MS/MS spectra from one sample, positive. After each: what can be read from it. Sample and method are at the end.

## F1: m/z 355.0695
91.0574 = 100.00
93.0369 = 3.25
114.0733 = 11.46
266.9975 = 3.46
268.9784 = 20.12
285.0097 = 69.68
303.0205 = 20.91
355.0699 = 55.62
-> Reads as siloxane background ion. (p = 0.95). Retention 11.2 min.

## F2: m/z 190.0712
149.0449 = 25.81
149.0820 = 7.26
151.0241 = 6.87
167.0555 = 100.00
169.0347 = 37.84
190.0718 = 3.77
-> Reads as siloxane background ion. (p = 0.95). Retention 10.9 min.

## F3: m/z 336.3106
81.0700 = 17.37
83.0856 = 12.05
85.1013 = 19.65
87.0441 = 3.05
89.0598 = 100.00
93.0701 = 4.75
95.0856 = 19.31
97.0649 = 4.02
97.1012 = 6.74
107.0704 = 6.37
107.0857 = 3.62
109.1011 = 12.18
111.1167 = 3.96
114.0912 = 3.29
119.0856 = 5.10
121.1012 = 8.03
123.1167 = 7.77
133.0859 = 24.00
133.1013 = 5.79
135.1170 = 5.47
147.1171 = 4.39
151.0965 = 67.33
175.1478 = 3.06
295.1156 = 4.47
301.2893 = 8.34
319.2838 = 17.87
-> [M+NH4]+ of C18H38O4; probably Triethylene Glycol Monododecyl Ether, CCCCCCCCCCCCOCCOCCOCCO or a near isomer. Likely class: Organooxygen compounds. (p = 0.78). Retention 11.0 min.
Fragment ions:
  319.2838 = C18H39O4+ (NH3 lost)
  151.0965 = C6H15O4+
  147.1171 = C11H15+
  135.1170 = C10H15+
  133.1013 = C10H13+
  123.1167 = C9H15+
  121.1012 = C9H13+
  119.0856 = C9H11+
  109.1011 = C8H13+
  107.0704 = C4H11O3+
  97.1012 = C7H13+
  97.0649 = C6H9O+
  95.0856 = C7H11+
  93.0701 = C7H9+
  85.1013 = C6H13+
  83.0856 = C6H11+
  81.0700 = C6H9+
Ranked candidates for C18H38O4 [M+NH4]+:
  Triethylene Glycol Monododecyl Ether, CCCCCCCCCCCCOCCOCCOCCO (78%)
  2-[2-[2-(3-methylundecoxy)ethoxy]ethoxy]ethanol, CCCCCCCCC(C)CCOCCOCCOCCO (3%)
  something else (19%)

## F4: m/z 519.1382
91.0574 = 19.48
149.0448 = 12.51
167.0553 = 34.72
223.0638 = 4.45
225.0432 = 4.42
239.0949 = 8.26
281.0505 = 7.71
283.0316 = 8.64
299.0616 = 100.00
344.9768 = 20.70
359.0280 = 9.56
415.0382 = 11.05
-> Reads as siloxane background ion. (p = 0.95). Retention 11.2 min.

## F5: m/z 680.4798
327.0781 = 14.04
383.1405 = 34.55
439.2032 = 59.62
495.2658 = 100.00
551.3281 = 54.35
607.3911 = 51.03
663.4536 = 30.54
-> Likely Tris(2,4-di-tert-butylphenyl)phosphate, CC(C)(C)c1ccc(OP(=O)(Oc2ccc(C(C)(C)C)cc2C(C)(C)C)Oc2ccc(C(C)(C)C)cc2C(C)(C)C)c(C(C)(C)C)c1 (C42H63O4P, [M+NH4]+). Likely class: Organic phosphoric acids and derivatives. (p = 0.84). Retention 11.3 min.
Fragment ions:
  663.4536 = C42H64O4P+ (NH3 lost)
  607.3911 = C38H56O4P+ (C4H11N lost)
  551.3281 = C34H48O4P+
  495.2658 = C30H40O4P+
  439.2032 = C26H32O4P+
  383.1405 = C22H24O4P+
  327.0781 = C18H16O4P+
Ranked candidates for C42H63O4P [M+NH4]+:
  Tris(2,4-di-tert-butylphenyl)phosphate, CC(C)(C)c1ccc(OP(=O)(Oc2ccc(C(C)(C)C)cc2C(C)(C)C)Oc2ccc(C(C)(C)C)cc2C(C)(C)C)c(C(C)(C)C)c1 (84%)
  something else (16%)

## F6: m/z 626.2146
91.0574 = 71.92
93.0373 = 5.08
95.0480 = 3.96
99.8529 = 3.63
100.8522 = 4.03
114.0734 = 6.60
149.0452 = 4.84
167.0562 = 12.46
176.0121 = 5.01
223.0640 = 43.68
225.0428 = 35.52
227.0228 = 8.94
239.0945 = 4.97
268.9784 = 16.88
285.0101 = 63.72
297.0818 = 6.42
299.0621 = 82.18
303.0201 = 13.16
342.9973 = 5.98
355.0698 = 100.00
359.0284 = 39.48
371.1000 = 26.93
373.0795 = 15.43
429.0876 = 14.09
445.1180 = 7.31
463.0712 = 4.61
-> Reads as siloxane background ion. (p = 0.95). Retention 11.2 min.

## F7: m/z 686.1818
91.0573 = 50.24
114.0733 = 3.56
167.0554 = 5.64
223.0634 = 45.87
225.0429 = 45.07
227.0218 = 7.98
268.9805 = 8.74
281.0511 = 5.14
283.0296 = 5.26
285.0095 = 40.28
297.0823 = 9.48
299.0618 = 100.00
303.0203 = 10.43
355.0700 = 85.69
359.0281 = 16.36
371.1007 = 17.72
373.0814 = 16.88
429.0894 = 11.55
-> Reads as siloxane background ion. (p = 0.95). Retention 11.2 min.

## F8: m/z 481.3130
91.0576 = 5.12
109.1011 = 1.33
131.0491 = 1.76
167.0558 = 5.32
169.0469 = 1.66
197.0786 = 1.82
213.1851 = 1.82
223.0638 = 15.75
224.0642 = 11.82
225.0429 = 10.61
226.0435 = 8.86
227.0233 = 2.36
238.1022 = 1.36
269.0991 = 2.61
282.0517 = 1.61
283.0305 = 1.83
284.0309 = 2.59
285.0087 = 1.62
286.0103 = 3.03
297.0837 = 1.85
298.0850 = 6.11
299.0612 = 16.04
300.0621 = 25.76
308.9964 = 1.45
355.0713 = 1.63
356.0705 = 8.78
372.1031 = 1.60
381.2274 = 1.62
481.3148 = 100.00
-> The ion is C25H46NaO7+. A better scan would help confirm this. Retention 11.0 min.

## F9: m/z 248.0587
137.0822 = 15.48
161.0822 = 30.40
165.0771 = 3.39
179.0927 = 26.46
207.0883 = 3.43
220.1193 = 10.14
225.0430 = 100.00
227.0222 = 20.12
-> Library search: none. No formula scored well. Retention 11.2 min.

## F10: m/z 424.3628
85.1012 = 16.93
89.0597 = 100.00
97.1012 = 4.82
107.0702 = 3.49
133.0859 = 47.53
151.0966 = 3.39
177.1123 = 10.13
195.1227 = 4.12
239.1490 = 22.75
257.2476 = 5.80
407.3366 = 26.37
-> [M+NH4]+ of C22H46O6; probably Laureth-5, CCCCCCCCCCCCOCCOCCOCCOCCOCCO or a near isomer. Likely class: Organooxygen compounds. (p = 0.82). Retention 10.9 min.
Fragment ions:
  407.3366 = C22H47O6+ (NH3 lost)
  239.1490 = C10H23O6+
  195.1227 = C8H19O5+
  97.1012 = C7H13+
  85.1012 = C6H13+
Ranked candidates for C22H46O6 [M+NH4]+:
  Laureth-5, CCCCCCCCCCCCOCCOCCOCCOCCOCCO (82%)
  something else (18%)

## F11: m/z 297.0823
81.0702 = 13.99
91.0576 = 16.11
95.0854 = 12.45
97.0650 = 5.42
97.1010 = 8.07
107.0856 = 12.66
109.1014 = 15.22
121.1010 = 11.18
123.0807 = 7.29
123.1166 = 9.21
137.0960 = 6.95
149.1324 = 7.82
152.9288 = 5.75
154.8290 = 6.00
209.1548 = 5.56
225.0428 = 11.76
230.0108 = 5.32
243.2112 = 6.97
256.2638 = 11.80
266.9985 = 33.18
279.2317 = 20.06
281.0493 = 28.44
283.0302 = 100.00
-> Reads as metal adduct ion. A better scan would help confirm this. (p = 0.78). Retention 11.0 min.

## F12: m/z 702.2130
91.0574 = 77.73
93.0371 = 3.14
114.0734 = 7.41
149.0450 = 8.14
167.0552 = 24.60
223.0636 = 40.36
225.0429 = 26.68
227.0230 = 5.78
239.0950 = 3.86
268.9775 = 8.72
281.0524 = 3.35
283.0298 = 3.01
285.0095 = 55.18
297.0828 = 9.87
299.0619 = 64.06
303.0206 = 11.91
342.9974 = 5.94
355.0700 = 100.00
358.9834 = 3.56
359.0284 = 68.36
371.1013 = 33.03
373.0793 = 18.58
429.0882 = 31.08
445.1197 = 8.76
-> Reads as siloxane background ion. (p = 0.95). Retention 11.0 min.

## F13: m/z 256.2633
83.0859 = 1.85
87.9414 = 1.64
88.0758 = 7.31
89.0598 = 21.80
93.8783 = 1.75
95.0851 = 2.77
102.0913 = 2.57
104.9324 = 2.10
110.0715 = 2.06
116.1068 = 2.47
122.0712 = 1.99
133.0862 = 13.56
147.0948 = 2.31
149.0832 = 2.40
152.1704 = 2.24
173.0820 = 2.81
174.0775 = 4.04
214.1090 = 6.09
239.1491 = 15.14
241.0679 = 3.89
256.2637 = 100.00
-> The ion is C16H34NO+. A better scan would help confirm this. Retention 11.2 min.

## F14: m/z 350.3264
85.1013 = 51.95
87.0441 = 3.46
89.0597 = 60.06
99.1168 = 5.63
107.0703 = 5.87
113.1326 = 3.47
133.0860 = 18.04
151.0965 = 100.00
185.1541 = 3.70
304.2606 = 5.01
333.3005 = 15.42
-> Tentatively 2-[2-(2-tridecoxyethoxy)ethoxy]ethanol, CCCCCCCCCCCCCOCCOCCOCCO or a related isomer (C19H40O4, [M+NH4]+). Likely class: Organooxygen compounds. (p = 0.57). Retention 10.9 min.
Fragment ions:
  333.3005 = C19H41O4+ (NH3 lost)
  151.0965 = C6H15O4+
  107.0703 = C4H11O3+
  99.1168 = C7H15+
  85.1013 = C6H13+
Ranked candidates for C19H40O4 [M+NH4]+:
  2-[2-(2-tridecoxyethoxy)ethoxy]ethanol, CCCCCCCCCCCCCOCCOCCOCCO (57%)
  something else (43%)

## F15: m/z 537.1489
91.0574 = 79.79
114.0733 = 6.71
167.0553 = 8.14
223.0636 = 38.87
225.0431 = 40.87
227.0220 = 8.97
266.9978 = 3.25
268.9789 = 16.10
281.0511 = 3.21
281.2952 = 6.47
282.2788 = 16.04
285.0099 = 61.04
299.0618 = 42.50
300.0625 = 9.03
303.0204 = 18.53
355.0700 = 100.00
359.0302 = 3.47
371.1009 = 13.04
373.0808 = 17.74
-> Reads as siloxane background ion. (p = 0.95). Retention 11.2 min.

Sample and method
Source given for the study: environmental samples
Instrument: Q Exactive
Study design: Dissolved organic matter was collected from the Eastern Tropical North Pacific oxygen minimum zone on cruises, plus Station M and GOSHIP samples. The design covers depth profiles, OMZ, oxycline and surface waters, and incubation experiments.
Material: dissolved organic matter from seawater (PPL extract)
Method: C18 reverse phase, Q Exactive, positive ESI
Extract: solid phase extraction (PPL), methanol
Project: Lab ETNP 2017 and 2018
Accession: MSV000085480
